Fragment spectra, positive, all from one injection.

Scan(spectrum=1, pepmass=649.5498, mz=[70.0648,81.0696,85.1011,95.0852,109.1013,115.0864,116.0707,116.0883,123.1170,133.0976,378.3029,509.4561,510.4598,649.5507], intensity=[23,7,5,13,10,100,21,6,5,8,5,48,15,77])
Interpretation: Tentatively CCCCCCCC=CCC=CCCCCCCCCCCCC(=O)OC(CCC)CCCCCC(=O)NC(CCCN)C(=O)O or a related isomer (C39H72N2O5, [M+H]+). RT = 22.8 min.
Annotated peaks: 70.0648 C4H8N+ | 81.0696 C6H9+ | 85.1011 C6H13+ | 95.0852 C7H11+ | 109.1013 C8H13+ | 115.0864 C5H11N2O+ | 116.0707 C5H10NO2+ | 123.1170 C9H15+ | 133.0976 C5H13N2O2+ | 509.4561 C32H61O4+ (loss of C7H12N2O) | 649.5507 C39H73N2O5+ precursor

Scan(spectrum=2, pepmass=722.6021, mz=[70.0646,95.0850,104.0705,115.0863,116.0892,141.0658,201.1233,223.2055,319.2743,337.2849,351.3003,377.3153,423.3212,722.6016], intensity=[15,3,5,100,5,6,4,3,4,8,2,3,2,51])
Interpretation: Low-mass fragments fit 141.0658 C6H9N2O2+, 115.0863 C5H11N2O+, 70.0646 C4H8N+. Formula candidates: C42H80N3O6+, score 0.25. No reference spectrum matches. RT = 23.0 min

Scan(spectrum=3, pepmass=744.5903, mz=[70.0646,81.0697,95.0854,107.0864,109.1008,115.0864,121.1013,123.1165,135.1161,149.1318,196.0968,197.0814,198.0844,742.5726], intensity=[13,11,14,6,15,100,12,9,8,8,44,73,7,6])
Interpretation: Low-mass fragments fit 149.1318 C11H17+, 135.1161 C10H15+, 123.1165 C9H15+, 121.1013 C9H13+, 115.0864 C5H11N2O+, 109.1008 C8H13+, 107.0864 C8H11+, 95.0854 C7H11+, 81.0697 C6H9+, 70.0646 C4H8N+. Formula: undetermined. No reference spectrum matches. RT = 23.1 min

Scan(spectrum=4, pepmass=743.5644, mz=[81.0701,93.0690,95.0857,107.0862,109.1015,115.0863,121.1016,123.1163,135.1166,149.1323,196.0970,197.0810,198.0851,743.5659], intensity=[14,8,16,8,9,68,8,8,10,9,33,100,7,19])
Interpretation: Low-mass fragments fit 149.1323 C11H17+, 135.1166 C10H15+, 123.1163 C9H15+, 121.1016 C9H13+, 115.0863 C5H11N2O+, 109.1015 C8H13+, 107.0862 C8H11+, 95.0857 C7H11+, 81.0701 C6H9+. Formula candidates: C41H80N2O7P+, score 0.08. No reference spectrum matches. RT = 23.1 min

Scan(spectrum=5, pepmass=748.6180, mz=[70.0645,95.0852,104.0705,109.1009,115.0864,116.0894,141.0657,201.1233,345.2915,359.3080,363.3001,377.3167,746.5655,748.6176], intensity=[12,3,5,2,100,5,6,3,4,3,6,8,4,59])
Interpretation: Low-mass fragments fit 141.0657 C6H9N2O2+, 115.0864 C5H11N2O+, 70.0645 C4H8N+. Formula: undetermined. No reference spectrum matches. RT = 23.2 min

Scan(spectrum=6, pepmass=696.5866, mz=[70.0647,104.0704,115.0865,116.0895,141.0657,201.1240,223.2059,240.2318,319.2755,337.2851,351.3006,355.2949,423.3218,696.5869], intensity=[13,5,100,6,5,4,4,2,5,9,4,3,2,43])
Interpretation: Ion formula probably C40H78N3O6+. RT = 23.4 min.
Annotated peaks: 70.0647 C4H8N+ | 104.0704 C4H10NO2+ | 115.0865 C5H11N2O+ | 141.0657 C6H9N2O2+ | 201.1240 C9H17N2O3+ | 319.2755 C20H35N2O+ | 337.2851 C20H37N2O2+ | 351.3006 C21H39N2O2+ | 696.5869 C40H78N3O6+ precursor

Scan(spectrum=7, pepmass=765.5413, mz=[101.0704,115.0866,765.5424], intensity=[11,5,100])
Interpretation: Ion formula probably C49H74NaO5+. Another ion of the same compound would help confirm this. RT = 23.4 min

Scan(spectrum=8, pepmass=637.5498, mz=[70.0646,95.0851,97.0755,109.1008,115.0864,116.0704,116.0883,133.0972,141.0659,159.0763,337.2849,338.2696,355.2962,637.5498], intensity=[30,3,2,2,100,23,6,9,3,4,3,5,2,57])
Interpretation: C38H73N2O5+; most likely C38H72N2O5 as [M+H]+. No structure assigned. Likely class: Carboxylic acids and derivatives. RT = 23.5 min.
Possible structures for C38H72N2O5 [M+H]+ (probability): CCCCCCCCC=CCCCCCCCC(=O)OC(CCCCCCC)CCCCCCC(=O)NC(CCCN)C(=O)O 12% | CCCCCCC=CCCCCCCCC(=O)OC(CCCCCCCC)CCCCCCCC(=O)NC(CCCN)C(=O)O 4% | CCCCCCCCC=CCCCCCCCC(=O)OC(CCCCCCCCCCCC)CC(=O)NC(CCCN)C(=O)O (in silico) 4% | CCCCCCCCC=CCCCCCCCCCC(=O)OC(CCCCCC)CCCCCC(=O)NC(CCCN)C(=O)O 3% | other 77%
Annotated peaks: 70.0646 C4H8N+ | 115.0864 C5H11N2O+ | 116.0704 C5H10NO2+ | 133.0972 C5H13N2O2+ | 159.0763 C6H11N2O3+ | 338.2696 C20H36NO3+ | 637.5498 C38H73N2O5+ precursor

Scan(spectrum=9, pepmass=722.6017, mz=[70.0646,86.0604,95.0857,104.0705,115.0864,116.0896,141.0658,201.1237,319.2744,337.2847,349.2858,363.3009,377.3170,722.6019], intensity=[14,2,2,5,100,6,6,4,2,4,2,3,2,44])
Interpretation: Low-mass fragments fit 141.0658 C6H9N2O2+, 115.0864 C5H11N2O+, 70.0646 C4H8N+. Formula: undetermined. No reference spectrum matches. RT = 23.5 min

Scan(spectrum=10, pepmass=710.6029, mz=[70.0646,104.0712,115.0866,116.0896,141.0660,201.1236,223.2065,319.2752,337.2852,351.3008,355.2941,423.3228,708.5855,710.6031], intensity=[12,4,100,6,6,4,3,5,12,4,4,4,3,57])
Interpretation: C41H80N3O6+; most likely C41H79N3O6 as [M+H]+. No structure assigned. RT = 23.6 min.
Possible structures for C41H79N3O6 [M+H]+ (probability): CCCCCCCCCCCCCCCC(=O)OC(CCCCCCCCCCCCC)CC(=O)NC(CCCN)C(=O)NCCCC(=O)O (in silico) 11% | other 89%
Annotated peaks: 70.0646 C4H8N+ | 115.0866 C5H11N2O+ | 141.0660 C6H9N2O2+ | 319.2752 C20H35N2O+ | 337.2852 C20H37N2O2+ | 710.6031 C41H80N3O6+ precursor

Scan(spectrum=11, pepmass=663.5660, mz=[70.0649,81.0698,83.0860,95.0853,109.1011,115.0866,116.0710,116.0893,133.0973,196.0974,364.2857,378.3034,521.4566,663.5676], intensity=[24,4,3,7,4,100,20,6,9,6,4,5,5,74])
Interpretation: C40H75N2O5+; most likely C40H74N2O5 as [M+H]+. No structure assigned. RT = 23.7 min.
Possible structures for C40H74N2O5 [M+H]+ (probability): CCCCCCCC=CCCCCCCCC(=O)OC(C=CCCCCCCCC)CCCCCCC(=O)NC(CCCN)C(=O)O 8% | CCCCCC=CCC=CCCCCCCCC(=O)OC(CCCCCCCC)CCCCCCCC(=O)NC(CCCN)C(=O)O 4% | CCCCCC=CCC=CCCCCCCCCCCCC(=O)OC(CCCCCC)CCCCCC(=O)NC(CCCN)C(=O)O 3% | other 85%
Annotated peaks: 70.0649 C4H8N+ | 81.0698 C6H9+ | 95.0853 C7H11+ | 115.0866 C5H11N2O+ | 116.0710 C5H10NO2+ | 133.0973 C5H13N2O2+ | 196.0974 C10H14NO3+ | 364.2857 C22H38NO3+ | 521.4566 C33H61O4+ (loss of C7H14N2O) | 663.5676 C40H75N2O5+ precursor

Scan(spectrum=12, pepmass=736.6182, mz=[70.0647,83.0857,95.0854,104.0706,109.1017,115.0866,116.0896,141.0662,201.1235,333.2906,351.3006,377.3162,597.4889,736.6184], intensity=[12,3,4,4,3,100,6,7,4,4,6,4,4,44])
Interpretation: Low-mass fragments fit 115.0866 C5H11N2O+, 70.0647 C4H8N+. Formula candidates: C43H82N3O6+, score 0.45. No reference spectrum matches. RT = 23.7 min

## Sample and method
Species: Vibrio coralliilyticus
Mass spectrometer: impact II
Sample: material: bacterial culture from coral isolate; extract: dried (lyophilized) material
Keywords: microbeMAAST, Burkholderia, Virbrio
